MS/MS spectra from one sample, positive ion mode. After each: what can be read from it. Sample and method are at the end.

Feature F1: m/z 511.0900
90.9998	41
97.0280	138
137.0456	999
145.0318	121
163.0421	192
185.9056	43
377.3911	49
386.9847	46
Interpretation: Small ions: 137.0456 C5H5N4O+, 97.0280 C5H5O2+. RT 56 s.

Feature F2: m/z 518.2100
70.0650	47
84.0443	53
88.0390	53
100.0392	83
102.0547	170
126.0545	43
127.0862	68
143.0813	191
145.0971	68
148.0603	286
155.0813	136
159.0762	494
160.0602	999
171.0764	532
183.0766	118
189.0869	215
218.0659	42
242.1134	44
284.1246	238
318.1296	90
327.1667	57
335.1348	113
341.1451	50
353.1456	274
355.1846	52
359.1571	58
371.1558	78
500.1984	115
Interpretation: C20H32N5O11+; most likely C20H31N5O11 as [M+H]+. No structure assigned. RT 54 s.
Peaks:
  m/z 70.0650 C4H8N+
  m/z 84.0443 C4H6NO+
  m/z 88.0390 C3H6NO2+
  m/z 100.0392 C4H6NO2+
  m/z 102.0547 C4H8NO2+
  m/z 126.0545 C6H8NO2+
  m/z 127.0862 C6H11N2O+
  m/z 143.0813 C6H11N2O2+
  m/z 145.0971 C6H13N2O2+
  m/z 148.0603 C5H10NO4+
  m/z 155.0813 C7H11N2O2+
  m/z 159.0762 C6H11N2O3+
  m/z 160.0602 C6H10NO4+
  m/z 171.0764 C7H11N2O3+
  m/z 183.0766 C8H11N2O3+
  m/z 189.0869 C7H13N2O4+
  m/z 218.0659 C8H12NO6+
  m/z 242.1134 C10H16N3O4+
  m/z 284.1246 C12H18N3O5+
  m/z 318.1296 C12H20N3O7+
  m/z 327.1667 C14H23N4O5+
  m/z 335.1348 C15H19N4O5+
  m/z 341.1451 C14H21N4O6+
  m/z 353.1456 C15H21N4O6+
  m/z 371.1558 C15H23N4O7+
  m/z 500.1984 C20H30N5O10+

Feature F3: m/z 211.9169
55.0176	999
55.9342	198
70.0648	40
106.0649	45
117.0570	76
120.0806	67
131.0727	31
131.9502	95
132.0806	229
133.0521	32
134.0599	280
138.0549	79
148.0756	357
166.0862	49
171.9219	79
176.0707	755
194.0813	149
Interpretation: Not annotated. RT 70 s.

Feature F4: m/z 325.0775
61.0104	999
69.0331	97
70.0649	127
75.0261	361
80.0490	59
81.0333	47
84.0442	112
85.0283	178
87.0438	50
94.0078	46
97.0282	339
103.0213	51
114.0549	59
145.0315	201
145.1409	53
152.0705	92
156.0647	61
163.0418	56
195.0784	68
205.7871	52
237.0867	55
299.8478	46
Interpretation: Small ions: 152.0705 C8H10NO2+, 114.0549 C5H8NO2+, 97.0282 C5H5O2+, 85.0283 C4H5O2+, 84.0442 C4H6NO+, 80.0490 C5H6N+, 70.0649 C4H8N+, 69.0331 C4H5O+. RT 71 s.

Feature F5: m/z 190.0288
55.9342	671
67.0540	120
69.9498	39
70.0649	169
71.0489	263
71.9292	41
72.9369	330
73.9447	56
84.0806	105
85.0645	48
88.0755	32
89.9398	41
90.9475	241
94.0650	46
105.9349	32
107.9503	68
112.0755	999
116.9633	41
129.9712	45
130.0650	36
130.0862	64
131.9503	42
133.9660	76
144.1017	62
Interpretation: Reads as iron adduct ion (FeC6H14O3+). RT 81 s.

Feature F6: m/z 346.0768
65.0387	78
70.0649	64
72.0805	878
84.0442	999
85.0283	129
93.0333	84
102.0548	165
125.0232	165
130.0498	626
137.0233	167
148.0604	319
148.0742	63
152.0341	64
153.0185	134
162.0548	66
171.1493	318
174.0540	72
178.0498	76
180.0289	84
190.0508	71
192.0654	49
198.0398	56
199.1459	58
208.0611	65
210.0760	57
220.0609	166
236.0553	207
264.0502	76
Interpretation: C13H16NO10+; most likely C13H15NO10 as [M+H]+. No structure assigned. Likely class: Carboxylic acids and derivatives. RT 84 s.
Peaks:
  m/z 65.0387 C5H5+
  m/z 70.0649 C4H8N+
  m/z 72.0805 C4H10N+
  m/z 84.0442 C4H6NO+
  m/z 85.0283 C4H5O2+
  m/z 93.0333 C6H5O+
  m/z 102.0548 C4H8NO2+
  m/z 125.0232 C6H5O3+
  m/z 130.0498 C5H8NO3+
  m/z 137.0233 C7H5O3+
  m/z 148.0604 C5H10NO4+
  m/z 152.0341 C7H6NO3+
  m/z 153.0185 C7H5O4+
  m/z 162.0548 C9H8NO2+
  m/z 174.0540 C10H8NO2+
  m/z 178.0498 C9H8NO3+
  m/z 180.0289 C8H6NO4+
  m/z 192.0654 C10H10NO3+
  m/z 198.0398 C8H8NO5+
  m/z 208.0611 C10H10NO4+
  m/z 210.0760 C10H12NO4+
  m/z 220.0609 C11H10NO4+
  m/z 236.0553 C11H10NO5+
  m/z 264.0502 C12H10NO6+

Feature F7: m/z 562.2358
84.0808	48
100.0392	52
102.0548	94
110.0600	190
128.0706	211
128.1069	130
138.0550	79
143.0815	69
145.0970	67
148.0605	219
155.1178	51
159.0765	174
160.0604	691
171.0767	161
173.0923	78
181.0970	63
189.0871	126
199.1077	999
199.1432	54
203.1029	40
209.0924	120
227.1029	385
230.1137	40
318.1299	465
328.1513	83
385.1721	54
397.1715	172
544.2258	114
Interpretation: Best ion formula, uncertain: C22H36N5O12+. RT 53 s.
Peaks:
  m/z 84.0808 C5H10N+
  m/z 100.0392 C4H6NO2+
  m/z 102.0548 C4H8NO2+
  m/z 110.0600 C6H8NO+
  m/z 128.0706 C6H10NO2+
  m/z 128.1069 C7H14NO+
  m/z 138.0550 C7H8NO2+
  m/z 143.0815 C6H11N2O2+
  m/z 145.0970 C6H13N2O2+
  m/z 148.0605 C5H10NO4+
  m/z 155.1178 C8H15N2O+
  m/z 159.0765 C6H11N2O3+
  m/z 160.0604 C6H10NO4+
  m/z 171.0767 C7H11N2O3+
  m/z 173.0923 C7H13N2O3+
  m/z 181.0970 C9H13N2O2+
  m/z 189.0871 C7H13N2O4+
  m/z 199.1077 C9H15N2O3+
  m/z 199.1432 C10H19N2O2+
  m/z 209.0924 C10H13N2O3+
  m/z 227.1029 C10H15N2O4+
  m/z 318.1299 C12H20N3O7+
  m/z 385.1721 C16H25N4O7+
  m/z 397.1715 C17H25N4O7+
  m/z 544.2258 C22H34N5O11+

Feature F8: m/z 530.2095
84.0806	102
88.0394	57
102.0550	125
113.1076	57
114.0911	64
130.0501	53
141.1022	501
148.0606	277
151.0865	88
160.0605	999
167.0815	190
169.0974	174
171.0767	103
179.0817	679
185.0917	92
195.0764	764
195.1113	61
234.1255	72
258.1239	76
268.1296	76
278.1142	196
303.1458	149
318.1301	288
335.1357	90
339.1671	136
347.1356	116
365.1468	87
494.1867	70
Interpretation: Best ion formula, uncertain: C21H32N5O11+. This ion alone may not settle the call. RT 53 s.
Peaks:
  m/z 84.0806 C5H10N+
  m/z 88.0394 C3H6NO2+
  m/z 102.0550 C4H8NO2+
  m/z 113.1076 C6H13N2+
  m/z 114.0911 C6H12NO+
  m/z 130.0501 C5H8NO3+
  m/z 141.1022 C7H13N2O+
  m/z 151.0865 C8H11N2O+
  m/z 160.0605 C6H10NO4+
  m/z 167.0815 C8H11N2O2+
  m/z 169.0974 C8H13N2O2+
  m/z 171.0767 C7H11N2O3+
  m/z 179.0817 C9H11N2O2+
  m/z 185.0917 C8H13N2O3+
  m/z 195.0764 C9H11N2O3+
  m/z 258.1239 C14H16N3O2+
  m/z 268.1296 C12H18N3O4+
  m/z 339.1671 C17H25NO6+•
  m/z 494.1867 C21H28N5O9+

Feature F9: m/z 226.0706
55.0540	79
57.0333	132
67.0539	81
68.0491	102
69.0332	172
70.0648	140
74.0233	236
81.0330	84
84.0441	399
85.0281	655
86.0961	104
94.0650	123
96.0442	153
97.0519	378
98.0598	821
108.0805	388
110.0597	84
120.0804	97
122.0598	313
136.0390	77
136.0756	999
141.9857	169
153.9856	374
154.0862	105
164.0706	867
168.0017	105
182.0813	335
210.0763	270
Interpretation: Best ion formula, uncertain: C10H12NO5+. RT 86 s.
Peaks:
  m/z 55.0540 C4H7+
  m/z 57.0333 C3H5O+
  m/z 67.0539 C5H7+
  m/z 68.0491 C4H6N+
  m/z 69.0332 C4H5O+
  m/z 70.0648 C4H8N+
  m/z 74.0233 C2H4NO2+
  m/z 81.0330 C5H5O+
  m/z 84.0441 C4H6NO+
  m/z 85.0281 C4H5O2+
  m/z 94.0650 C6H8N+
  m/z 96.0442 C5H6NO+
  m/z 98.0598 C5H8NO+
  m/z 108.0805 C7H10N+
  m/z 110.0597 C6H8NO+
  m/z 120.0804 C8H10N+
  m/z 122.0598 C7H8NO+
  m/z 136.0390 C7H6NO2+
  m/z 136.0756 C8H10NO+
  m/z 154.0862 C8H12NO2+
  m/z 164.0706 C9H10NO2+
  m/z 182.0813 C9H12NO3+

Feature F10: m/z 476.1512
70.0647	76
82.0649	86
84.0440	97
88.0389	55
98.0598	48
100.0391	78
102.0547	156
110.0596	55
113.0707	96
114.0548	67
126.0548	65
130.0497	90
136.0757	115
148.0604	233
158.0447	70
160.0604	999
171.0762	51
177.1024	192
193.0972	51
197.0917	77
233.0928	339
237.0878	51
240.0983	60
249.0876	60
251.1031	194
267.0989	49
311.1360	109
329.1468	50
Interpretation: Small ions: 171.0762 C7H11N2O3+, 160.0604 C6H10NO4+, 158.0447 C6H8NO4+, 148.0604 C5H10NO4+, 136.0757 C8H10NO+, 130.0497 C5H8NO3+, 126.0548 C6H8NO2+, 114.0548 C5H8NO2+, 113.0707 C5H9N2O+, 110.0596 C6H8NO+, 102.0547 C4H8NO2+, 100.0391 C4H6NO2+, 88.0389 C3H6NO2+, 84.0440 C4H6NO+, 82.0649 C5H8N+, 70.0647 C4H8N+. RT 65 s.

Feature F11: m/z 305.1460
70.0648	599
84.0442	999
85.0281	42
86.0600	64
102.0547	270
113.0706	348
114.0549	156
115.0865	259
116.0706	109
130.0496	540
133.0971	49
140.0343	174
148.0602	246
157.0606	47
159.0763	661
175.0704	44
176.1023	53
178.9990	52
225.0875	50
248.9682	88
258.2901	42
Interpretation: Likely gamma-glutamylcitrulline, NC(=O)NCCCC(NC(=O)CCC(N)C(=O)O)C(=O)O (C11H20N4O6, [M+H]+). Likely class: Carboxylic acids and derivatives. RT 64 s.
Peaks:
  m/z 70.0648 C4H8N+
  m/z 84.0442 C4H6NO+
  m/z 85.0281 C4H5O2+
  m/z 86.0600 C4H8NO+
  m/z 102.0547 C4H8NO2+
  m/z 113.0706 C5H9N2O+
  m/z 114.0549 C5H8NO2+
  m/z 115.0865 C5H11N2O+
  m/z 116.0706 C5H10NO2+
  m/z 130.0496 C5H8NO3+
  m/z 133.0971 C5H13N2O2+
  m/z 140.0343 C6H6NO3+
  m/z 148.0602 C5H10NO4+
  m/z 157.0606 C6H9N2O3+
  m/z 159.0763 C6H11N2O3+
  m/z 175.0704 C6H11N2O4+
  m/z 176.1023 C6H14N3O3+
  m/z 225.0875 C10H13N2O4+
Ranked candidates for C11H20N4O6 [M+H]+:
  gamma-glutamylcitrulline, NC(=O)NCCCC(NC(=O)CCC(N)C(=O)O)C(=O)O 0.74
  other 0.26

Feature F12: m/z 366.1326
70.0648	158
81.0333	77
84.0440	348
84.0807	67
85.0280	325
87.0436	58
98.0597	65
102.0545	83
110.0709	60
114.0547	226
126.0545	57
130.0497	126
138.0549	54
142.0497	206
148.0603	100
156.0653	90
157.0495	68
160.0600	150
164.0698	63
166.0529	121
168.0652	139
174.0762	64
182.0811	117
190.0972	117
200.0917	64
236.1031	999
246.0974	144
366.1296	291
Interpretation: Small ions: 174.0762 C7H12NO4+, 168.0652 C8H10NO3+, 160.0600 C6H10NO4+, 157.0495 C7H9O4+, 156.0653 C7H10NO3+, 148.0603 C5H10NO4+, 142.0497 C6H8NO3+, 138.0549 C7H8NO2+, 130.0497 C5H8NO3+, 126.0545 C6H8NO2+, 114.0547 C5H8NO2+, 110.0709 C5H8N3+, 102.0545 C4H8NO2+, 98.0597 C5H8NO+, 87.0436 C4H7O2+, 85.0280 C4H5O2+, 84.0807 C5H10N+, 84.0440 C4H6NO+, 81.0333 C5H5O+, 70.0648 C4H8N+. Often a marker: 84.0440 (glutamate or glutamine fragment), 70.0648 (proline immonium); isomers are possible. Formula candidates: C13H24N3O7S+ (score 0.10, explains 100%). RT 66 s.

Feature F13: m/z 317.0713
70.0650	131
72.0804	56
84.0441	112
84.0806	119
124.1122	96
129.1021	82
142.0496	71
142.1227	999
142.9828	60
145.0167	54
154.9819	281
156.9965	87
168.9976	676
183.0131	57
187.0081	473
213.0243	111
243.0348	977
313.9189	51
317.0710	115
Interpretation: Small ions: 84.0806 C5H10N+, 84.0441 C4H6NO+, 72.0804 C4H10N+, 70.0650 C4H8N+. RT 78 s.

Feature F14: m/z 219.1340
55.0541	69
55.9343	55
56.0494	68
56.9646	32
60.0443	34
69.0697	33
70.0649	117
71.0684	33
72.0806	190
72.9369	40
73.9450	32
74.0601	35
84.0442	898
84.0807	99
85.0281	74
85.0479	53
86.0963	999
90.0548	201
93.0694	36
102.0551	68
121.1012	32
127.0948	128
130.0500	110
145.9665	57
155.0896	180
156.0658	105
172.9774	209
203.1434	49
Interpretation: C9H19N2O4+; most likely C9H18N2O4 as [M+H]+. No structure assigned. Likely class: Carboxylic acids and derivatives. RT 67 s.
Peaks:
  m/z 55.0541 C4H7+
  m/z 56.0494 C3H6N+
  m/z 70.0649 C4H8N+
  m/z 72.0806 C4H10N+
  m/z 84.0442 C4H6NO+
  m/z 84.0807 C5H10N+
  m/z 85.0281 C4H5O2+
  m/z 86.0963 C5H12N+
  m/z 90.0548 C3H8NO2+
  m/z 102.0551 C4H8NO2+
  m/z 130.0500 C5H8NO3+
  m/z 156.0658 C7H10NO3+

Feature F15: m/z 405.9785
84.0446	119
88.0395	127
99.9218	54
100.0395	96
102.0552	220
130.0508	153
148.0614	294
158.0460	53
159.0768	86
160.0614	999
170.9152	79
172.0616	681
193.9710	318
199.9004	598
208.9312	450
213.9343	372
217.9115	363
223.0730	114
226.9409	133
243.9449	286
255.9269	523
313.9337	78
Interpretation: Likely inorganic or metal-containing ion. RT 63 s.

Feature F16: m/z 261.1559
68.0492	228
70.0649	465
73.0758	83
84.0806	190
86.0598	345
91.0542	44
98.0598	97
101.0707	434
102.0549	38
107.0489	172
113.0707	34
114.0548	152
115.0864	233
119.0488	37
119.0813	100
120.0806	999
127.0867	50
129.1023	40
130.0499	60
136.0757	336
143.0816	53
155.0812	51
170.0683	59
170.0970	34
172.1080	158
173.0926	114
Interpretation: Best ion formula, uncertain: C10H21N4O4+. This spectrum alone may not be enough to confirm it. RT 43 s.
Peaks:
  m/z 68.0492 C4H6N+
  m/z 70.0649 C4H8N+
  m/z 73.0758 C3H9N2+
  m/z 84.0806 C5H10N+
  m/z 86.0598 C4H8NO+
  m/z 91.0542 C7H7+
  m/z 98.0598 C5H8NO+
  m/z 101.0707 C4H9N2O+
  m/z 107.0489 C7H7O+
  m/z 114.0548 C5H8NO2+
  m/z 115.0864 C5H11N2O+
  m/z 119.0813 C4H11N2O2+
  m/z 120.0806 C8H10N+
  m/z 127.0867 C6H11N2O+
  m/z 129.1023 C6H13N2O+
  m/z 130.0499 C5H8NO3+
  m/z 136.0757 C8H10NO+
  m/z 143.0816 C6H11N2O2+
  m/z 155.0812 C7H11N2O2+
  m/z 172.1080 C7H14N3O2+
  m/z 173.0926 C7H13N2O3+

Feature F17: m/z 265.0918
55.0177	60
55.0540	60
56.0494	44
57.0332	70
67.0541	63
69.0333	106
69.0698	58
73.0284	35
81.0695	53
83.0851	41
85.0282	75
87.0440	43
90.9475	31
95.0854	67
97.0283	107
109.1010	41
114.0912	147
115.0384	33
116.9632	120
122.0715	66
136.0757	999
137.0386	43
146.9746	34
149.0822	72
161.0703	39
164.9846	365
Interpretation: Small ions: 149.0822 C7H9N4+, 136.0757 C8H10NO+, 122.0715 C6H8N3+, 114.0912 C6H12NO+, 97.0283 C5H5O2+, 85.0282 C4H5O2+, 69.0698 C5H9+, 69.0333 C4H5O+, 67.0541 C5H7+, 57.0332 C3H5O+, 55.0540 C4H7+, 55.0177 C3H3O+. Often a marker: 136.0757 (tyrosine immonium); isomers are possible. RT 75 s.

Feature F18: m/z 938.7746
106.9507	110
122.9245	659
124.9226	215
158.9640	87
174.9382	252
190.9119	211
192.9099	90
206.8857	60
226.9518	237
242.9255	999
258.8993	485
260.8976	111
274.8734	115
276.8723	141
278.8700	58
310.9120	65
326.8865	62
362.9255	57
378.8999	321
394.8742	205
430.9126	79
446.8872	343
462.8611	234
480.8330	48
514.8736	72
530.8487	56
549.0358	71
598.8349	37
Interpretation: Reads as salt cluster ion (C13H13O26Na12K2+). RT 46 s.

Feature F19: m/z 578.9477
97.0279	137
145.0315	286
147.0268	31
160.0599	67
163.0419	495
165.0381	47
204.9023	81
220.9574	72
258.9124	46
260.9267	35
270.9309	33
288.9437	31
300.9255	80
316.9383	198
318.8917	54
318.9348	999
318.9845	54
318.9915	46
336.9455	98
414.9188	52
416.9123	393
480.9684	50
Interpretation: Likely inorganic or metal-containing ion. RT 69 s.

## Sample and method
Source: Amycolatopsis japonicum
Acquired on: Orbitrap ID-X
Preparation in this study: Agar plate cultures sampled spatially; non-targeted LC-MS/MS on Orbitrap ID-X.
Genotype: EDDS gene deletion mutant
Setting: agar plate
Data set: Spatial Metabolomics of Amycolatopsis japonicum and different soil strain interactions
